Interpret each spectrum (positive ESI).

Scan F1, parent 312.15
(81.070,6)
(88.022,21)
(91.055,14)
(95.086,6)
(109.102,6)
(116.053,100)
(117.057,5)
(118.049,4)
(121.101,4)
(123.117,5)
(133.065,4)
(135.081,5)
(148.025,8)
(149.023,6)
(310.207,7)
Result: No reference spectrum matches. No formula scored well. By mass alone: 109.102 C8H13+, 95.086 C7H11+, 91.055 C7H7+, 81.070 C6H9+. tR 1678 s.

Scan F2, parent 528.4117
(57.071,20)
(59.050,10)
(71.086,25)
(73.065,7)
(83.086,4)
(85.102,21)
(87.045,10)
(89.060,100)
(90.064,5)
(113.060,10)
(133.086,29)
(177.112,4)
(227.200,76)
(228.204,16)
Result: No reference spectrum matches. No formula scored well. By mass alone: 113.060 C6H9O2+, 89.060 C4H9O2+, 87.045 C4H7O2+, 85.102 C6H13+, 73.065 C4H9O+, 71.086 C5H11+, 59.050 C3H7O+, 57.071 C4H9+. tR 1680 s.

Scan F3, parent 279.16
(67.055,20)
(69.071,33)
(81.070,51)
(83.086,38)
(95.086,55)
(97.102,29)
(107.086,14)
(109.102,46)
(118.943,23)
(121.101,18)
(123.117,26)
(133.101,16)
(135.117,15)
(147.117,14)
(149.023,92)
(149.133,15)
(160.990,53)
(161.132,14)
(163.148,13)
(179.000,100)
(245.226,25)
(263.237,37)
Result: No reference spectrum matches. No formula scored well. By mass alone: 149.133 C11H17+, 135.117 C10H15+, 123.117 C9H15+, 121.101 C9H13+, 109.102 C8H13+, 107.086 C8H11+, 97.102 C7H13+, 95.086 C7H11+, 83.086 C6H11+, 81.070 C6H9+, 69.071 C5H9+, 67.055 C5H7+. tR 1677 s.

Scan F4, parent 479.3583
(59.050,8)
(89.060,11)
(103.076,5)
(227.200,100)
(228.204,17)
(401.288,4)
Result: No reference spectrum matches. No formula scored well. By mass alone: 89.060 C4H9O2+, 59.050 C3H7O+. tR 1677 s.

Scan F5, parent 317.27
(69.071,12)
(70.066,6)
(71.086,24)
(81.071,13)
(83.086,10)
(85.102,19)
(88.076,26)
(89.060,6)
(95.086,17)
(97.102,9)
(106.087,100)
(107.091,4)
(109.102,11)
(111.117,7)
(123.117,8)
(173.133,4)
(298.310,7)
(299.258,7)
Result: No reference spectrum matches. No formula scored well. By mass alone: 111.117 C8H15+, 109.102 C8H13+, 106.087 C4H12NO2+, 97.102 C7H13+, 95.086 C7H11+, 89.060 C4H9O2+, 88.076 C4H10NO+, 85.102 C6H13+, 83.086 C6H11+, 81.071 C6H9+, 71.086 C5H11+, 70.066 C4H8N+, 69.071 C5H9+. tR 1676 s.

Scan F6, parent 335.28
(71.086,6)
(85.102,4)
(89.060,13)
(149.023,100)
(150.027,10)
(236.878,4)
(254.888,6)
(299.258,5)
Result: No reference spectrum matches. No formula scored well. By mass alone: 89.060 C4H9O2+, 71.086 C5H11+. tR 1678 s.

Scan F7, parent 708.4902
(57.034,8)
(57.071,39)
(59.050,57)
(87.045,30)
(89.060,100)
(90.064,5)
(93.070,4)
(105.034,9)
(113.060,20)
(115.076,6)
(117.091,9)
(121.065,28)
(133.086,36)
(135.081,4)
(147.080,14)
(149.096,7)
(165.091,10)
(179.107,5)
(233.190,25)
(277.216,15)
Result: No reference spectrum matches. No formula scored well. By mass alone: 121.065 C8H9O+, 117.091 C6H13O2+, 115.076 C6H11O2+, 113.060 C6H9O2+, 89.060 C4H9O2+, 87.045 C4H7O2+, 59.050 C3H7O+. tR 1675 s.

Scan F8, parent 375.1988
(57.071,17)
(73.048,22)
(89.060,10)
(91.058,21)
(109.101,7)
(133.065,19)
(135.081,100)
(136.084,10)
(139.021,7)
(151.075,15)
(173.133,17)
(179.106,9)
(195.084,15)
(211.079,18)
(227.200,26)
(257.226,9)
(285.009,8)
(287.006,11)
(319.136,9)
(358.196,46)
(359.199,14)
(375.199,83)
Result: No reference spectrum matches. No formula scored well. By mass alone: 109.101 C8H13+, 89.060 C4H9O2+. tR 1675 s.

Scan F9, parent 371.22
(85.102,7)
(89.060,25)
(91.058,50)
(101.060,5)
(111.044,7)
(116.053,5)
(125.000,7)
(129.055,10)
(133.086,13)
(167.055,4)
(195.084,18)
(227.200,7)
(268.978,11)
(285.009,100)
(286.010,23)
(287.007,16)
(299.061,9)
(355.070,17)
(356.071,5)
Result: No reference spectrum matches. No formula scored well. By mass alone: 129.055 C6H9O3+, 111.044 C6H7O2+, 101.060 C5H9O2+, 89.060 C4H9O2+, 85.102 C6H13+. tR 1683 s.

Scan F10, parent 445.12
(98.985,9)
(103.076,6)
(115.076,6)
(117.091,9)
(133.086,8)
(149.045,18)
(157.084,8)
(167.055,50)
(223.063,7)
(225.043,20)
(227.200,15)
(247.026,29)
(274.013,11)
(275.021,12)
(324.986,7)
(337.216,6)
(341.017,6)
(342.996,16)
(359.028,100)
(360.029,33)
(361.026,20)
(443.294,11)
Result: Reads as siloxane background ion. (p = 0.95). tR 1676 s.

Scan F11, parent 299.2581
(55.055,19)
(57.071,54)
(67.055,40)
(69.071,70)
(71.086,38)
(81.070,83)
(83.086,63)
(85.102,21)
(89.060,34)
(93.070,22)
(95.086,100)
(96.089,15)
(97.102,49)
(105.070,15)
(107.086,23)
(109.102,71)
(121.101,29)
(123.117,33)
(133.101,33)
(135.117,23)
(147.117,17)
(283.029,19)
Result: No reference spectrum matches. No formula scored well. By mass alone: 123.117 C9H15+, 109.102 C8H13+, 97.102 C7H13+, 95.086 C7H11+, 93.070 C7H9+, 89.060 C4H9O2+, 85.102 C6H13+, 83.086 C6H11+, 81.070 C6H9+, 71.086 C5H11+, 69.071 C5H9+, 67.055 C5H7+, 57.071 C4H9+. tR 1677 s.

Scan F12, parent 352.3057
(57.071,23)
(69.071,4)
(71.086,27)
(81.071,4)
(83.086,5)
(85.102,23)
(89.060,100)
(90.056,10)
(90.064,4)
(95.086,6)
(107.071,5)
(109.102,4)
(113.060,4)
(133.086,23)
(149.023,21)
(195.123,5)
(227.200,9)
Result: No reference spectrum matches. No formula scored well. By mass alone: 95.086 C7H11+, 90.056 C3H8NO2+, 89.060 C4H9O2+, 85.102 C6H13+, 83.086 C6H11+, 71.086 C5H11+. tR 1677 s.

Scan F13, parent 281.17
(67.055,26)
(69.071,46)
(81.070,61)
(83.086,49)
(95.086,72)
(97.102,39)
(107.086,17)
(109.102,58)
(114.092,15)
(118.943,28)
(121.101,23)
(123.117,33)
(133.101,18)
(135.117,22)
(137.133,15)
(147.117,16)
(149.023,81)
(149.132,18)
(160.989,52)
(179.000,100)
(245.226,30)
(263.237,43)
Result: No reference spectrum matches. No formula scored well. By mass alone: 137.133 C10H17+, 135.117 C10H15+, 123.117 C9H15+, 121.101 C9H13+, 114.092 C6H12NO+, 109.102 C8H13+, 107.086 C8H11+, 97.102 C7H13+, 95.086 C7H11+, 83.086 C6H11+, 81.070 C6H9+, 69.071 C5H9+, 67.055 C5H7+. tR 1680 s.

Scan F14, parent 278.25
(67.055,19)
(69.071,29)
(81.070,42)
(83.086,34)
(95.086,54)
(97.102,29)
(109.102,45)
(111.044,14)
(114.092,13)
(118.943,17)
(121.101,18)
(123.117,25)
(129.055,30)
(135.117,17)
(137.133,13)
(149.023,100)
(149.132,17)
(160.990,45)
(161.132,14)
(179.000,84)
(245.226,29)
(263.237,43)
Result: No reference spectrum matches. No formula scored well. By mass alone: 123.117 C9H15+, 121.101 C9H13+, 114.092 C6H12NO+, 109.102 C8H13+, 97.102 C7H13+, 95.086 C7H11+, 83.086 C6H11+, 81.070 C6H9+, 69.071 C5H9+, 67.055 C5H7+. tR 1677 s.

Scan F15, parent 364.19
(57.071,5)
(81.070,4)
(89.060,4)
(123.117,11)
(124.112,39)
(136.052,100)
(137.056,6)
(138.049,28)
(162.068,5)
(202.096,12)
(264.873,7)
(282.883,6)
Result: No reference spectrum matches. No formula scored well. By mass alone: 124.112 C8H14N+, 123.117 C9H15+, 57.071 C4H9+. tR 1680 s.

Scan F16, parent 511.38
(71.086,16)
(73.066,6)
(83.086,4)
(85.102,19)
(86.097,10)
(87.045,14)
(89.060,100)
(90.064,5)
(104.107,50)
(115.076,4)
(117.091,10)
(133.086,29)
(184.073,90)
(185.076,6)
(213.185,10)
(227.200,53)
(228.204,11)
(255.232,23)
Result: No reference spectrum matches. No formula scored well. By mass alone: 117.091 C6H13O2+, 104.107 C5H14NO+, 89.060 C4H9O2+, 87.045 C4H7O2+, 86.097 C5H12N+, 85.102 C6H13+, 73.066 C4H9O+, 71.086 C5H11+. tR 1678 s.

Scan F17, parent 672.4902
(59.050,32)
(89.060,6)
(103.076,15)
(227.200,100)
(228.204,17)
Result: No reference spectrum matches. No formula scored well. By mass alone: 103.076 C5H11O2+, 89.060 C4H9O2+, 59.050 C3H7O+. tR 1675 s.

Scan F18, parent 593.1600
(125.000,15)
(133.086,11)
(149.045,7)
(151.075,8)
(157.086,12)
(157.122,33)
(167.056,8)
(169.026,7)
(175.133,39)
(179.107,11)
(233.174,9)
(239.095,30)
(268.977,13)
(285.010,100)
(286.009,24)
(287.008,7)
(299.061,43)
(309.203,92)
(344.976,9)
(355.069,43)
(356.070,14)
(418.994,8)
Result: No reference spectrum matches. No formula scored well. By mass alone: 149.045 C5H9O5+. tR 1678 s.

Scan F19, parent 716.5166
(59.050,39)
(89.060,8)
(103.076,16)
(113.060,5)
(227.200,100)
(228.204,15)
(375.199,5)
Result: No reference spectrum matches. No formula scored well. By mass alone: 103.076 C5H11O2+, 89.060 C4H9O2+, 59.050 C3H7O+. tR 1674 s.

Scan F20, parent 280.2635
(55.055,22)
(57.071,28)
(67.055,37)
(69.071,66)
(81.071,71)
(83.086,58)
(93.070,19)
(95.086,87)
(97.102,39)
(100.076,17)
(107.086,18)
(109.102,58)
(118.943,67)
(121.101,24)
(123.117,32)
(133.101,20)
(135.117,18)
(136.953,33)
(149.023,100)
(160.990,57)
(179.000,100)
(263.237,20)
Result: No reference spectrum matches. No formula scored well. By mass alone: 135.117 C10H15+, 123.117 C9H15+, 121.101 C9H13+, 109.102 C8H13+, 107.086 C8H11+, 100.076 C5H10NO+, 97.102 C7H13+, 95.086 C7H11+, 93.070 C7H9+, 83.086 C6H11+, 81.071 C6H9+, 69.071 C5H9+, 67.055 C5H7+, 57.071 C4H9+. tR 1682 s.

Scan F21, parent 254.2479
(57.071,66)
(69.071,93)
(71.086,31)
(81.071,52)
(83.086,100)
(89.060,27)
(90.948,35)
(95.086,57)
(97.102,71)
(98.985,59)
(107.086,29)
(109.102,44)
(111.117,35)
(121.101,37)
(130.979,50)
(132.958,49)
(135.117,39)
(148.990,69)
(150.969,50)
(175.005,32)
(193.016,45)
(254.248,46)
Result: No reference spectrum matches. No formula scored well. By mass alone: 111.117 C8H15+, 109.102 C8H13+, 97.102 C7H13+, 95.086 C7H11+, 83.086 C6H11+, 81.071 C6H9+, 71.086 C5H11+, 69.071 C5H9+. tR 1677 s.

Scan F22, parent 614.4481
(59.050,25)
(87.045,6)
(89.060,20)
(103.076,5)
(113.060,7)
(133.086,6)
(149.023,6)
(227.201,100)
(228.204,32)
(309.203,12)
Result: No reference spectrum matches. No formula scored well. By mass alone: 113.060 C6H9O2+, 89.060 C4H9O2+, 87.045 C4H7O2+, 59.050 C3H7O+. tR 1677 s.

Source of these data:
Species: Entotheonella (enriched from Theonella swinhoei)
Mass spectrometer: Q Exactive
Study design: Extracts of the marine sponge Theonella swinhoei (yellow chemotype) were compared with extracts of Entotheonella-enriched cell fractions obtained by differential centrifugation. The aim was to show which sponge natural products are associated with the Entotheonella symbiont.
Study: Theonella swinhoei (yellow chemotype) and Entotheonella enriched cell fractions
